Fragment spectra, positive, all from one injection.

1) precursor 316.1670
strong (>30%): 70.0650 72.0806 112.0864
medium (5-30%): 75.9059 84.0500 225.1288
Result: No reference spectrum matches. No confident formula. Small ions: 112.0864 C5H10N3+, 72.0806 C4H10N+, 70.0650 C4H8N+. Often a marker: 70.0650 (proline immonium); isomers are possible. RT = 974 s Collision energy 50.

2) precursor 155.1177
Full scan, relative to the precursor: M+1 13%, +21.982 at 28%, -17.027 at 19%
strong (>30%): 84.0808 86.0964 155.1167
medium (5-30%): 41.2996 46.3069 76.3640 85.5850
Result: Fragments: 86.0964 C5H12N+, 84.0808 C5H10N+. Ion formula C8H15N2O+; adduct and structure open. Estimated probability 1.00. RT = 975 s Collision energy 50.

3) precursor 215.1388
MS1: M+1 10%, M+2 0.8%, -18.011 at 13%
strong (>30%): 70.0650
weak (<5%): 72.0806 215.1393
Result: Likely H-Pro-Val-OH, CC(C)C(NC(=O)C1CCCN1)C(=O)O or a close isomer (C10H18N2O3, [M+H]+). Likely class: Carboxylic acids and derivatives. Estimated probability 0.78. RT = 976 s Collision energy 50.
Ranked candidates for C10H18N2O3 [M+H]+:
- H-Pro-Val-OH, CC(C)C(NC(=O)C1CCCN1)C(=O)O 0.78
- none of these 0.22

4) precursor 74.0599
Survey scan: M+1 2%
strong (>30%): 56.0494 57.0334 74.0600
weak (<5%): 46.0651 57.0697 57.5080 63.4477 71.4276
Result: Main product ions: 57.0334 C3H5O+, 56.0494 C3H6N+, 46.0651 C2H8N+. Ion C3H8NO+, likely [M+H]+ of C3H7NO; structure open. Estimated probability 0.89. RT = 978 s Collision energy 50.
Ranked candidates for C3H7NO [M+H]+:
- Aminoacetone, CC(=O)CN 0.39
- Propanamide, CCC(N)=O 0.09
- 2-aminoprop-2-en-1-ol, C=C(N)CO 0.03
- none of these 0.49

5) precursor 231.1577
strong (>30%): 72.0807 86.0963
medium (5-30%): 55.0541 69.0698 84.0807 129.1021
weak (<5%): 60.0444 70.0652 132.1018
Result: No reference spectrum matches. No confident formula. Small ions: 86.0963 C5H12N+, 84.0807 C5H10N+, 72.0807 C4H10N+, 69.0698 C5H9+, 55.0541 C4H7+. Often a marker: 86.0963 (leucine or isoleucine immonium); isomers are possible. The spectrum may be mixed. RT = 974 s Collision energy 50.

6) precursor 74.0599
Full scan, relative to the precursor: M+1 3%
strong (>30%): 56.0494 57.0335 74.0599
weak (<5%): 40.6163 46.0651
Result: Ion C3H8NO+, likely [M+H]+ of C3H7NO; structure open. Estimated probability 0.89. RT = 973 s Collision energy 50.
Ranked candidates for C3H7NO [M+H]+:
- Aminoacetone, CC(=O)CN 0.39
- Propanamide, CCC(N)=O 0.09
- 2-aminoprop-2-en-1-ol, C=C(N)CO 0.03
- none of these 0.49

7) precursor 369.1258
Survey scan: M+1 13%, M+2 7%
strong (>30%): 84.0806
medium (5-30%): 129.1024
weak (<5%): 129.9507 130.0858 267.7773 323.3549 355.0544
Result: Fragments: 129.1024 C6H13N2O+, 84.0806 C5H10N+. Ion C12H25N4O5S2+, likely [M+H]+ of C12H24N4O5S2; structure open. Estimated probability 0.82. RT = 975 s Collision energy 50.
Ranked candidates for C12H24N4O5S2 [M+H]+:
- NCCCCC(N)C(=O)NC(CSSCC(N)C(=O)O)C(=O)O (in silico) 0.23
- none of these 0.77

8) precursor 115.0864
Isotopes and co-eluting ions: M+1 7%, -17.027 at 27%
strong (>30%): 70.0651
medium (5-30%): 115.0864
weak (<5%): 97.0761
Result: Ion formula C5H11N2O+; adduct and structure open. Likely class: Carboxylic acids and derivatives. Estimated probability 1.00. RT = 977 s Collision energy 50.
Ranked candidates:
- 3-aminopiperidin-2-one, NC1CCCNC1=O as [M+H]+ 0.27
- Ornithine, NCCCC(N)C(=O)O as [M+H-H2O]+ 0.27
- prolinamide, NC(=O)C1CCCN1 as [M+H]+ 0.07
- none of these 0.39

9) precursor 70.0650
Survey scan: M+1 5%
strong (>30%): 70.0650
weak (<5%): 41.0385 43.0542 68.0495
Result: Peaks explained: 43.0542 C3H7+, 41.0385 C3H5+. Ion formula C4H8N+; adduct and structure open. Estimated probability 0.99. RT = 977 s Collision energy 50.

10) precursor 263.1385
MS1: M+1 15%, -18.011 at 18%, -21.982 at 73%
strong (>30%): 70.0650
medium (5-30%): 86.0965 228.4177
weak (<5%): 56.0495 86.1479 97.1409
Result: Assigned ions: 86.0965 C5H12N+, 70.0650 C4H8N+. Ion formula probably C14H19N2O3+. Estimated probability 0.80. RT = 976 s Collision energy 50.

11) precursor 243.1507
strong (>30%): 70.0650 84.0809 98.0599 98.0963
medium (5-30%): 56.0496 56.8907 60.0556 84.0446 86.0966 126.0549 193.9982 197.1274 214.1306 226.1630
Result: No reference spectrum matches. No confident formula. Small ions: 98.0963 C6H12N+, 98.0599 C5H8NO+, 84.0809 C5H10N+, 84.0446 C4H6NO+, 70.0650 C4H8N+, 56.0496 C3H6N+. Often a marker: 84.0809 (lysine or pipecolate immonium), 84.0446 (glutamate or glutamine fragment), 70.0650 (proline immonium); isomers are possible. The spectrum may be mixed. RT = 978 s Collision energy 50.

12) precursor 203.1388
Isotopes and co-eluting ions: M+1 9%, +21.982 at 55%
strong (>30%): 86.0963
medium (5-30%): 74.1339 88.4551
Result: Ion C9H19N2O3+, likely [M+H]+ of C9H18N2O3; structure open. Likely class: Carboxylic acids and derivatives. A better scan would help confirm this. Estimated probability 0.93. RT = 977 s Collision energy 50.
Ranked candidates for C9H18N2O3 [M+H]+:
- Ala-Ile, CCC(C)C(NC(=O)C(C)N)C(=O)O 0.22
- Ala-Leu, CC(C)CC(NC(=O)C(C)N)C(=O)O 0.04
- none of these 0.74

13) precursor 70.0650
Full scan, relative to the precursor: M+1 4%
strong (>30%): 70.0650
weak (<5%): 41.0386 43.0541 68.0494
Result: Peaks explained: 43.0541 C3H7+, 41.0386 C3H5+. Ion formula C4H8N+; adduct and structure open. Estimated probability 0.99. RT = 973 s Collision energy 50.

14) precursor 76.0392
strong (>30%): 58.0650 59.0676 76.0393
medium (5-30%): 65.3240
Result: Ion formula probably C2H6NO2+. RT = 973 s Collision energy 50.

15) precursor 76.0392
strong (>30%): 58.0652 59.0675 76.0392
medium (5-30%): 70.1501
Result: Ion formula probably C2H6NO2+. Some main peaks are unassigned, so the spectrum may be mixed. RT = 978 s Collision energy 50.

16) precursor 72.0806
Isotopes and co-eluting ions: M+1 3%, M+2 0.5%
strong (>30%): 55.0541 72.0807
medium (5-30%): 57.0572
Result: Ion formula C4H10N+; adduct and structure open. May be an in-source fragment. Estimated probability 1.00. RT = 977 s Collision energy 50.

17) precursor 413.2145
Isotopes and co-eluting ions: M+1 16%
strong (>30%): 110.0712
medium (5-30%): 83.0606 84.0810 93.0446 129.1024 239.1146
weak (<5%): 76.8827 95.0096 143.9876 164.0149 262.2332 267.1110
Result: Assigned ions: 239.1146 C10H15N4O3+, 110.0712 C5H8N3+, 84.0810 C5H10N+. [M+H]+ of C17H28N6O6; a weak lead is NCCCCC(NC(=O)C(N)Cc1cnc[nH]1)C(=O)NC(CCC(=O)O)C(=O)O or something close to it. Likely class: Polypeptides. Estimated probability 0.58. RT = 971 s Collision energy 50.
Ranked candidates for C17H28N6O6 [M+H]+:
- NCCCCC(NC(=O)C(N)Cc1cnc[nH]1)C(=O)NC(CCC(=O)O)C(=O)O 0.58
- none of these 0.42

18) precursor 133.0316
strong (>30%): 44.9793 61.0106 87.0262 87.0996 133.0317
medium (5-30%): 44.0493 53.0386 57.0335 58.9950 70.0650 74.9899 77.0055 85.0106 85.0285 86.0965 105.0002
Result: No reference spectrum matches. No confident formula. Precursor loses CH2O2 to 87.0262. Small ions: 85.0285 C4H5O2+, 57.0335 C3H5O+, 53.0386 C4H5+. The spectrum may be mixed. RT = 972 s Collision energy 50.

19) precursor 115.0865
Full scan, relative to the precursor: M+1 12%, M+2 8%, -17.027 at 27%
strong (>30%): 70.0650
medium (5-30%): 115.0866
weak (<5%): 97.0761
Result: Ion formula C5H11N2O+; adduct and structure open. Likely class: Carboxylic acids and derivatives. Estimated probability 1.00. RT = 972 s Collision energy 50.
Ranked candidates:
- 3-aminopiperidin-2-one, NC1CCCNC1=O as [M+H]+ 0.27
- Ornithine, NCCCC(N)C(=O)O as [M+H-H2O]+ 0.27
- prolinamide, NC(=O)C1CCCN1 as [M+H]+ 0.07
- none of these 0.39

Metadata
Species: Escherichia coli
Mass spectrometer: Thermo Orbitrap Exploris 240
Time: 0 h
Strain: clinical isolate
Material: culture supernatant
Dose: 4x MIC
Project: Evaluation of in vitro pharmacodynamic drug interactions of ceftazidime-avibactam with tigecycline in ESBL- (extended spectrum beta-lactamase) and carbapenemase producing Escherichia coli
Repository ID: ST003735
